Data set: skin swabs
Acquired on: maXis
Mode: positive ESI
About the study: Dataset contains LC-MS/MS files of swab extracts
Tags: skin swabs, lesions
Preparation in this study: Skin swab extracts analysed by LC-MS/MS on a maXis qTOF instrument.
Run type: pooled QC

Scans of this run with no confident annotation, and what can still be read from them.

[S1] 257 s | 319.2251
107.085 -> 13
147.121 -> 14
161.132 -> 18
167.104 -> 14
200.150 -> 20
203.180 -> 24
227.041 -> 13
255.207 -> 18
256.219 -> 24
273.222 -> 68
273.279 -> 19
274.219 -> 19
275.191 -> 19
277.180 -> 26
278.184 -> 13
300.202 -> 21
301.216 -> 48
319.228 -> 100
Ion C20H31O3+, likely [M+H]+ of C20H30O3; structure open.
Candidates for C20H30O3 [M+H]+, with the chance of each: 10% Isosteviol, CC12CCC3C(CCC4C(C)(C(=O)O)CCCC34C)(CC1=O)C2; 90% something else
Fragment ions: 107.085 = C8H11+; 161.132 = C12H17+ (loss of C8H14O3); 203.180 = C15H23+ (loss of C5H8O3); 273.222 = C19H29O+ (loss of CH2O2); 277.180 = C17H25O3+ (loss of C3H6); 301.216 = C20H29O2+ (loss of H2O); 319.228 = precursor

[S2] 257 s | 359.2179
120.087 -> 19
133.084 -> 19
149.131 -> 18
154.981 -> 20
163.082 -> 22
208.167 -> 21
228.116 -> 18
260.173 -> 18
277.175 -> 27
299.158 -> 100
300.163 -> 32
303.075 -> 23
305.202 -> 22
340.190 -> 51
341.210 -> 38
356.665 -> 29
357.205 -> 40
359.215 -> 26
Best ion formula, uncertain: C20H32NaO4+. This scan alone may not settle the call.

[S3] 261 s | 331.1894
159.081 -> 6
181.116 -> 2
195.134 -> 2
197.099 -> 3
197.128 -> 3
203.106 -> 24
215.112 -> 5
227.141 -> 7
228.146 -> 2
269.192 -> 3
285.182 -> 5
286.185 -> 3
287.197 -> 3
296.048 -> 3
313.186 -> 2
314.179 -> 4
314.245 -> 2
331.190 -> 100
Ion C20H27O4+, likely [M+H]+ of C20H26O4; structure open.
Fragment ions: 159.081 = C11H11O+ (loss of C9H16O3); 203.106 = C13H15O2+ (loss of C7H12O2); 227.141 = C16H19O+ (loss of C4H8O3); 269.192 = C19H25O+ (loss of CH2O3); 285.182 = C19H25O2+ (loss of CH2O2); 287.197 = C19H27O2+ (loss of CO2); 331.190 = precursor

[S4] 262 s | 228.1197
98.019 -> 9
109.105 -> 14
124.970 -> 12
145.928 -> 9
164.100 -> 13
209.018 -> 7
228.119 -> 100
Ion formula C9H19NNaO4+; adduct and structure open. This ion alone may not settle the call.

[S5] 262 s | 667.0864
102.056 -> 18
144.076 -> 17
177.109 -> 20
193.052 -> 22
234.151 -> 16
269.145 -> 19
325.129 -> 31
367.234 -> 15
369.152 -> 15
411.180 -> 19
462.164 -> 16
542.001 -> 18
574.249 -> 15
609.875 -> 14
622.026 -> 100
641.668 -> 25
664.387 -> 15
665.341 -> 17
Neutral losses: C2H7N to 622.026. By mass alone: 102.056 C4H8NO2+. Formula: undetermined. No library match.

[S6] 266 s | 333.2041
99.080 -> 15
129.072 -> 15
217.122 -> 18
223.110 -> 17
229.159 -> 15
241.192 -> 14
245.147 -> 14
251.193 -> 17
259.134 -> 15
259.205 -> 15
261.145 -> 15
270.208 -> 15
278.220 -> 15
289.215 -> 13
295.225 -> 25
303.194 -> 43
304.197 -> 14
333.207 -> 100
Ion formula C20H29O4+; adduct and structure open. This scan alone may not settle the call.

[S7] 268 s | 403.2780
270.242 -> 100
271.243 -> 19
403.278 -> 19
Ion C20H39N2O6+, likely [M+H]+ of C20H38N2O6; structure open. This scan alone may not settle the call.
Candidates for C20H38N2O6 [M+H]+, with the chance of each: 21% CCCCCCCCCCCC(=O)N(CCO)CCN(CC(=O)O)CC(=O)O; 5% CCCCCCCCCCCC(=O)NCCN(CCOCC(=O)O)CC(=O)O; 74% something else
Fragment ions: 270.242 = C16H32NO2+ (loss of C4H7NO4); 403.278 = precursor

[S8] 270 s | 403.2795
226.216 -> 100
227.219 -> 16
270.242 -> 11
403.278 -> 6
Best ion formula, uncertain: C20H39N2O6+. Class: Carboxylic acids and derivatives.
Candidates for C20H38N2O6 [M+H]+, with the chance of each: 28% CCCCCCCCCCCC(=O)N(CCO)CCN(CC(=O)O)CC(=O)O; 10% CCCCCCCCCCCC(=O)NCCN(CCOCC(=O)O)CC(=O)O; 62% something else
Fragment ions: 226.216 = C14H28NO+ (loss of C6H11NO5); 270.242 = C16H32NO2+ (loss of C4H7NO4); 403.278 = precursor

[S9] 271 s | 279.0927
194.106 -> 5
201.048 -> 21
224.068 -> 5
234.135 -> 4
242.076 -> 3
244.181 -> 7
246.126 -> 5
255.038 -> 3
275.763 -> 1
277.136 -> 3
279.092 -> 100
Tentatively Triphenylphosphine oxide, O=P(c1ccccc1)(c1ccccc1)c1ccccc1 (C18H15OP, [M+H]+).

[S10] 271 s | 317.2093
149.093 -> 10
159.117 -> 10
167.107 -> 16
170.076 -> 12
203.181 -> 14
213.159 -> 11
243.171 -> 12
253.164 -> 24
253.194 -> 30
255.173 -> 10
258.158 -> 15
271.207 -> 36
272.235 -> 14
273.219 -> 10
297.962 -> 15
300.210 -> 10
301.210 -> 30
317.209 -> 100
Best ion formula, uncertain: C20H29O3+.
Fragment ions: 159.117 = C12H15+ (loss of C8H14O3); 167.107 = C10H15O2+ (loss of C10H14O); 203.181 = C15H23+ (loss of C5H6O3); 243.171 = C17H23O+ (loss of C3H6O2); 253.194 = C19H25+ (loss of CH2O2 + H2O); 255.173 = C18H23O+ (loss of C2H6O2); 271.207 = C19H27O+ (loss of CH2O2); 273.219 = C19H29O+ (loss of CO2); 317.209 = precursor

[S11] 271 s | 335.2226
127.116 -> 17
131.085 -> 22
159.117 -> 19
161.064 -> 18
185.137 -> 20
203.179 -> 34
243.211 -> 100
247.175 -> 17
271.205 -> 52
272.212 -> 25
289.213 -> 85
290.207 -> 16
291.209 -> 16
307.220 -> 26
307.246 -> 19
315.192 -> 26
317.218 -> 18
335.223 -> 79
Ion formula C20H31O4+; adduct and structure open.

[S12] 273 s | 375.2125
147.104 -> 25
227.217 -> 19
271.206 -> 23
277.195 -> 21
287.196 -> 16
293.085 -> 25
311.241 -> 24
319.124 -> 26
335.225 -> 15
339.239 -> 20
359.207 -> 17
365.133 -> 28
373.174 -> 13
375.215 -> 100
Best ion formula, uncertain: C20H32NaO5+. This ion alone may not settle the call. Some main peaks are unassigned, so the spectrum may be mixed.

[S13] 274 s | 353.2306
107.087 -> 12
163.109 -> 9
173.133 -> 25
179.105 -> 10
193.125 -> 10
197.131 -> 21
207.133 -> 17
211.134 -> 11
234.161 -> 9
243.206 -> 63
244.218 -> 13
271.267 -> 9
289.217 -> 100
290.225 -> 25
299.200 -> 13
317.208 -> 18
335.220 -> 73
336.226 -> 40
Ion C20H33O5+, likely [M+H]+ of C20H32O5; structure open.
Fragment ions: 107.087 = C8H11+; 173.133 = C13H17+ (loss of C7H16O5); 179.105 = C11H15O2+ (loss of C9H18O3); 211.134 = C12H19O3+ (loss of C8H14O2); 289.217 = C19H29O2+ (loss of CH2O2 + H2O); 299.200 = C20H27O2+ (loss of 3 H2O); 317.208 = C20H29O3+ (loss of 2 H2O); 335.220 = C20H31O4+ (loss of H2O)

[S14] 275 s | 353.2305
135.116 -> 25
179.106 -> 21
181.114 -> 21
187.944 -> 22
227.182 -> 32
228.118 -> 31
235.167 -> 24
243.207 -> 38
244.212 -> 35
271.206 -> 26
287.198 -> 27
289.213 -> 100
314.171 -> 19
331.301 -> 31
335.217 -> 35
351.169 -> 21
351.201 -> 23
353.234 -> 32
Ion C20H33O5+, likely [M+H]+ of C20H32O5; structure open.

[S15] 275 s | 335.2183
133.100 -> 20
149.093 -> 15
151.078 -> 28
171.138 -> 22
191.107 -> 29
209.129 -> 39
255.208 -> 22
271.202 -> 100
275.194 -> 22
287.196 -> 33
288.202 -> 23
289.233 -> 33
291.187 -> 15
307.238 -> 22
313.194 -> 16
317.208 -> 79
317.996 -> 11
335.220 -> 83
Ion formula C20H31O4+; adduct and structure open. This scan alone may not settle the call. Some main peaks are unassigned, so the spectrum may be mixed.
